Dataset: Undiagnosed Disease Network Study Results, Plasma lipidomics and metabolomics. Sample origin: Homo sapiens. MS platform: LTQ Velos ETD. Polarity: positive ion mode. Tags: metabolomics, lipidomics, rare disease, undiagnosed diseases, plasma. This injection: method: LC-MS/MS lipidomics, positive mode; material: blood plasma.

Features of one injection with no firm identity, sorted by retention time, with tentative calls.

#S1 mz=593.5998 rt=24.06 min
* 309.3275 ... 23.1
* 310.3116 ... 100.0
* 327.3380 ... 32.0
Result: [M+H]+ of C38H76N2O2; probably CCCCCCCCCCCCCCCCCC(=O)NCCNC(=O)CCCCCCCCCCCCCCCCC or a near isomer. Likely class: Fatty Acyls. (p = 0.75).
Peak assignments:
- 309.3275: C20H41N2+
- 310.3116: C20H40NO+
- 327.3380: C20H43N2O+
Chance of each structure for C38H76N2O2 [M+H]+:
- CCCCCCCCCCCCCCCCCC(=O)NCCNC(=O)CCCCCCCCCCCCCCCCC (0.75)
- something else (0.25)

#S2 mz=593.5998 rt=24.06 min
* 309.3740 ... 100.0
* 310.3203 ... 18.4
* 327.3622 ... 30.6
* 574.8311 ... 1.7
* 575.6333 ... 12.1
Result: Best ion formula, uncertain: C38H77N2O2+. This scan alone may not settle the call. Much of the strong signal is not assigned to this ion.

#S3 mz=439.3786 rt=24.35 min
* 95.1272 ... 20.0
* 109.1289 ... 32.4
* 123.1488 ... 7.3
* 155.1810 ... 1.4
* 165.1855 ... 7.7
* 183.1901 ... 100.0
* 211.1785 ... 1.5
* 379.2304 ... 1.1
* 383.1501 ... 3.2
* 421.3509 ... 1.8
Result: Best ion formula, uncertain: C27H51O4+. This scan alone may not settle the call.
